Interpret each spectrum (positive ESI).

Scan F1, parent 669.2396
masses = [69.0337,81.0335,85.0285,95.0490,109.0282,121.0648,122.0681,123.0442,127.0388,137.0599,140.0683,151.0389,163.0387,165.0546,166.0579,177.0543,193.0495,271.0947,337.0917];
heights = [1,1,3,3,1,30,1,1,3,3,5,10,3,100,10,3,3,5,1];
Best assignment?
Ion formula probably C31H41O16+. Estimated probability 0.81. It comes off at 2.7 min.
Peak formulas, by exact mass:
m/z 121.0648 C8H9O+
m/z 151.0389 C8H7O3+
m/z 165.0546 C9H9O3+

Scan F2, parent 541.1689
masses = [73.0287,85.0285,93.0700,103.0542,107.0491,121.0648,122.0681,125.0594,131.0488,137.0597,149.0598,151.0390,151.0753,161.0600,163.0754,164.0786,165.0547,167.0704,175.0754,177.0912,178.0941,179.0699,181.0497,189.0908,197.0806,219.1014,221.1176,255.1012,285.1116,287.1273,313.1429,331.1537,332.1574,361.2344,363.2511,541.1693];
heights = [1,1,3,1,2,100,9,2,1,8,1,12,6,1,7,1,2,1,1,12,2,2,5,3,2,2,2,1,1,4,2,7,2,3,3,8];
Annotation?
Likely formula C26H30O11 ([M+Na]+, ion C26H30NaO11+). Another ion of the same compound would help confirm this. Estimated probability 0.73. It comes off at 2.8 min.
Peak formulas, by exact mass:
m/z 121.0648 C8H9O+
m/z 151.0390 C8H7O3+
m/z 151.0753 C9H11O2+
m/z 163.0754 C10H11O2+
m/z 177.0912 C11H13O2+
m/z 181.0497 C9H9O4+
m/z 287.1273 C17H19O4+
m/z 331.1537 C19H23O5+
m/z 541.1693 precursor

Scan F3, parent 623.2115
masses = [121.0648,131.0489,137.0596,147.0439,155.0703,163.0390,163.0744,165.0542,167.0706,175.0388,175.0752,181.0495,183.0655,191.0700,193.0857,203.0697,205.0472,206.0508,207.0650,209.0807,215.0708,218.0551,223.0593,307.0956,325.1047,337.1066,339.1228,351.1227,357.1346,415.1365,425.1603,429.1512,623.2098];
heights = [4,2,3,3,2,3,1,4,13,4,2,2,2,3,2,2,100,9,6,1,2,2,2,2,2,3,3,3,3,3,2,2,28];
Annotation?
Likely formula C31H36O12 ([M+Na]+, ion C31H36NaO12+). Estimated probability 0.85. It comes off at 2.8 min.
Peak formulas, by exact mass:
m/z 167.0706 C9H11O3+
m/z 205.0472 C9H10NaO4+
m/z 207.0650 C11H11O4+
m/z 623.2098 precursor

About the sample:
Organism: Mus musculus
MS platform: Q Exactive
Study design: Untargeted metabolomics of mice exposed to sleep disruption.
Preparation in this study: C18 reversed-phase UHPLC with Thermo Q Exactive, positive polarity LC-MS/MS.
Treatment: sleep disruption (group not specified)
Method: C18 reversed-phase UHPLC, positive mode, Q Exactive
Strain: C57BL/6N
Data set: ONR MouseStudy
